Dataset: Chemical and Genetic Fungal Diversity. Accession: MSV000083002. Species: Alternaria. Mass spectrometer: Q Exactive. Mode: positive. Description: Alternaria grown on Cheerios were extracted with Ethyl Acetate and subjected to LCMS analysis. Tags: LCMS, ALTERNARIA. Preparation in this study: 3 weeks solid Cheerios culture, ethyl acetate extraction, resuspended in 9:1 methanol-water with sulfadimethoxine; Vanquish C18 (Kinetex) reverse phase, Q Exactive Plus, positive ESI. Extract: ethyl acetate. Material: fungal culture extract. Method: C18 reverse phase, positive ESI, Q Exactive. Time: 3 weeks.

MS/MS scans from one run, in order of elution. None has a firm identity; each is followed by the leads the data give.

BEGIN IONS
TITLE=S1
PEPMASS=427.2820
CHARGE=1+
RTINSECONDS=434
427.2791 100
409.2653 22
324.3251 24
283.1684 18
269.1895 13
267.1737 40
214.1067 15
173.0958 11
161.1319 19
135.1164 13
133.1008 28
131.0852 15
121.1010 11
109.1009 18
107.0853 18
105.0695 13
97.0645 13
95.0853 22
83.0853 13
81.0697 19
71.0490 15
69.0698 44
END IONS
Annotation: Formula candidates: C27H39O4+, score 0.20. Fragments with one fitting formula: 161.1319 C12H17+, 133.1008 C10H13+, 109.1009 C8H13+, 107.0853 C8H11+, 95.0853 C7H11+, 81.0697 C6H9+, 71.0490 C4H7O+, 69.0698 C5H9+.

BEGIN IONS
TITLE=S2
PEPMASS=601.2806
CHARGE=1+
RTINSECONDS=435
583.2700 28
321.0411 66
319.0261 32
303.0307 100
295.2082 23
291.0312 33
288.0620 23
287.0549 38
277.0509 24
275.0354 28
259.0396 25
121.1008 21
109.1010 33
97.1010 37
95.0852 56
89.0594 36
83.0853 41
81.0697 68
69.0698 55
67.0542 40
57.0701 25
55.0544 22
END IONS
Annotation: Losses from the precursor: H2O to 583.2700. Fragments with one fitting formula: 109.1010 C8H13+, 97.1010 C7H13+, 95.0852 C7H11+, 89.0594 C4H9O2+, 83.0853 C6H11+, 81.0697 C6H9+, 69.0698 C5H9+, 67.0542 C5H7+. Possible markers: 89.0594 (polyethylene glycol unit).

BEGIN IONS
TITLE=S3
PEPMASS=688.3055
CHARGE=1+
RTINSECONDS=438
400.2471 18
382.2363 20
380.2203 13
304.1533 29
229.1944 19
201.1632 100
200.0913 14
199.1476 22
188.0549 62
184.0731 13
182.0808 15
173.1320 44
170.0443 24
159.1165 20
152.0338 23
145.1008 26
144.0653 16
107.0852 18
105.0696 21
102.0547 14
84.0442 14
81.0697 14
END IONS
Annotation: Formula candidates: C34H46N3O12+, score 0.16. Fragments with one fitting formula: 173.1320 C13H17+, 170.0443 C7H8NO4+, 159.1165 C12H15+, 145.1008 C11H13+, 144.0653 C6H10NO3+, 107.0852 C8H11+, 105.0696 C8H9+, 84.0442 C4H6NO+.

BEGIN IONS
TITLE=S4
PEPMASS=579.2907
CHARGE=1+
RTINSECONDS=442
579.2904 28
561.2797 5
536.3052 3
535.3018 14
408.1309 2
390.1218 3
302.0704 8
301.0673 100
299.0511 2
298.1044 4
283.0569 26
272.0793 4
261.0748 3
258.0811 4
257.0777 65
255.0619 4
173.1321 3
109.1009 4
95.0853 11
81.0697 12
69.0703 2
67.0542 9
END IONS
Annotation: Peaks explained: 535.3018 C31H44NaO6+, 301.0673 C14H14NaO6+, 283.0569 C14H12NaO5+, 257.0777 C13H14NaO4+. Tentative composition C32H44NaO8+. Confidence 0.63.

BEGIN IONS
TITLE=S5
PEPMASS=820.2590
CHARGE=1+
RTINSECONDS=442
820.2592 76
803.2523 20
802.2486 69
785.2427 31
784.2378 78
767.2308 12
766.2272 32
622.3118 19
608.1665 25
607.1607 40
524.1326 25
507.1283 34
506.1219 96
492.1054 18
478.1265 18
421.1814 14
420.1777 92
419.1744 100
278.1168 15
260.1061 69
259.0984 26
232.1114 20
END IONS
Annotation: Losses from the precursor: H2O to 802.2486, 2 H2O to 784.2378, 3 H2O to 766.2272.

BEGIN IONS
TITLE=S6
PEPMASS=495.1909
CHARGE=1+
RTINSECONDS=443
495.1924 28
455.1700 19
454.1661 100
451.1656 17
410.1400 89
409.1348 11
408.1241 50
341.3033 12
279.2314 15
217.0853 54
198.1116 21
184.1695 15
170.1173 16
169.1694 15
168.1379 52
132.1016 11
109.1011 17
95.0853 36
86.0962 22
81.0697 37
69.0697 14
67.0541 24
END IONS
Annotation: Fragments with one fitting formula: 170.1173 C9H16NO2+, 169.1694 C10H21N2+, 168.1379 C10H18NO+, 109.1011 C8H13+, 95.0853 C7H11+, 86.0962 C5H12N+, 81.0697 C6H9+, 67.0541 C5H7+. Possible markers: 86.0962 (leucine or isoleucine immonium).

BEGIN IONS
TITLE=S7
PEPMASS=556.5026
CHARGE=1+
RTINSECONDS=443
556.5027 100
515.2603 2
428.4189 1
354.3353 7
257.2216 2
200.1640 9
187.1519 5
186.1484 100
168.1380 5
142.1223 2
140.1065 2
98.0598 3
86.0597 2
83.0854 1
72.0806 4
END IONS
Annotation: Formula candidates: C32H66N3O4+, score 0.24.

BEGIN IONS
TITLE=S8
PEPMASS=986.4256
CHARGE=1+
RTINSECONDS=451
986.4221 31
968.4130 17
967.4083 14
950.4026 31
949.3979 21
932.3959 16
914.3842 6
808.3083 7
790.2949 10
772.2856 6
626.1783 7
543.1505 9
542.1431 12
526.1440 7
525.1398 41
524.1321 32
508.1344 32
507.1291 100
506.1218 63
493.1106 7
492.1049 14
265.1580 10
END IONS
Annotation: Losses from the precursor: H2O to 968.4130, 2 H2O to 950.4026, 3 H2O to 932.3959.

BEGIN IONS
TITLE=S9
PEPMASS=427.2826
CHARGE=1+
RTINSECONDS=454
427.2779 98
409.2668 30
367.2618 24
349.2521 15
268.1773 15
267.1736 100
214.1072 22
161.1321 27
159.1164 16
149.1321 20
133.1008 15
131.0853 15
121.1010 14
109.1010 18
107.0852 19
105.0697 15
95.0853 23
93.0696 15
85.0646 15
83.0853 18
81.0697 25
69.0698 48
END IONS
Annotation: Losses from the precursor: C2H4O2 to 367.2618. Fragments with one fitting formula: 161.1321 C12H17+, 149.1321 C11H17+, 109.1010 C8H13+, 107.0852 C8H11+, 95.0853 C7H11+, 83.0853 C6H11+, 81.0697 C6H9+, 69.0698 C5H9+.

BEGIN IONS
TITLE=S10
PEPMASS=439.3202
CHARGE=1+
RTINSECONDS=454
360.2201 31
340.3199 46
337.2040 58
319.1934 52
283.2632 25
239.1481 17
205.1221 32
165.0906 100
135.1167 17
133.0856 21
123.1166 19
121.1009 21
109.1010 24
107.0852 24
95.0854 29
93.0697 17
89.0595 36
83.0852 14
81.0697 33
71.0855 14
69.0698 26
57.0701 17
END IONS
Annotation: Tentative composition C29H43O3+. This scan alone may not settle the call. Confidence 0.73.

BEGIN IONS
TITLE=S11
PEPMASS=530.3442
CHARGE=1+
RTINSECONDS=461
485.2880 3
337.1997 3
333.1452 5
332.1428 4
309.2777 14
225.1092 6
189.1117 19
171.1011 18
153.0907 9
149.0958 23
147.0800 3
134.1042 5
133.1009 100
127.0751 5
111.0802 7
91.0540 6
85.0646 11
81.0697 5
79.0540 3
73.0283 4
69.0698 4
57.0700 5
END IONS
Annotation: Main product ions: 309.2777 C20H37O2+, 189.1117 C9H17O4+, 171.1011 C9H15O3+, 149.0958 C10H13O+, 133.1009 C10H13+, 85.0646 C5H9O+. Ion C31H48NO6+, likely [M+NH4]+ of C31H44O6; structure open. Confidence 0.88.

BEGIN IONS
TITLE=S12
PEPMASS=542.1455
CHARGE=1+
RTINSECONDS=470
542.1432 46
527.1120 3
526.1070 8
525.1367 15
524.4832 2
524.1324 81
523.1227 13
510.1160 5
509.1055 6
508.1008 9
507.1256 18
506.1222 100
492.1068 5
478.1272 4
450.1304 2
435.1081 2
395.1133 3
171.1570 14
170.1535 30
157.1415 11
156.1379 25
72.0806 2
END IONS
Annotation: Main product ions: 524.1324 C30H22NO8+, 508.1008 C29H18NO8+, 506.1222 C30H20NO7+, 492.1068 C29H18NO7+. Ion C30H24NO9+, likely [M+H]+ of C30H23NO9; structure open. Confidence 0.89.
Chance of each structure for C30H23NO9 [M+H]+: CC=CC=Cc1cc2cc3c(c(O)c2c(=O)[nH]1)C1(CC3)C(=O)c2c(O)c3c(c(O)c2C1O)C(=O)C=C(OC)C3=O 21%; COC1=C(C(=O)O)C(C)C2(O)C3Nc4c(cc(O)c5c4C(=O)c4c(O)ccc(O)c4C5=O)C2C1c1ccccc13 6%; none of these 73%

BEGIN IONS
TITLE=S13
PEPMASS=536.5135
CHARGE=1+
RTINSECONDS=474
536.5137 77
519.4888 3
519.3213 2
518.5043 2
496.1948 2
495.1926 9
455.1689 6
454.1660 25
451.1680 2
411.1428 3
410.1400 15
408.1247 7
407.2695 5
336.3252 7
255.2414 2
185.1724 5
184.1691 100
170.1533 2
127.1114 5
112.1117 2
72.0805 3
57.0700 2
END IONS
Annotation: Formula candidates: C33H66N3O2+, score 0.75. Top candidate: [M+H]+ of C33H65N3O2. If C33H66N3O2+: fragments: 336.3252 C22H42NO+, 184.1691 C11H22NO+.

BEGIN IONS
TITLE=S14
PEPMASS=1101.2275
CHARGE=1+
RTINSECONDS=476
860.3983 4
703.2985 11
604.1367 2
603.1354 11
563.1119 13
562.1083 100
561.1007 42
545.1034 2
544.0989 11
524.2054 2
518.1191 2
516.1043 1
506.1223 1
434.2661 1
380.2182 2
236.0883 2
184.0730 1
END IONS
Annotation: The ion is C60H42N2NaO18+. This ion alone may not settle the call. Some main peaks are unassigned, so the spectrum may be mixed.

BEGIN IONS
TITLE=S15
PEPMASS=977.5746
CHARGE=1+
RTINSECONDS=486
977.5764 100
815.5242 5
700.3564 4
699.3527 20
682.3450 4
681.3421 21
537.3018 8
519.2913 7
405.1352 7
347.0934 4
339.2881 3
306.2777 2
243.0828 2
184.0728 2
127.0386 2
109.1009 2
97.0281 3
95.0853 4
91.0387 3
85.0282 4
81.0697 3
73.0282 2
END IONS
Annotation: Tentative composition C51H86NaO16+. Confidence 0.76.
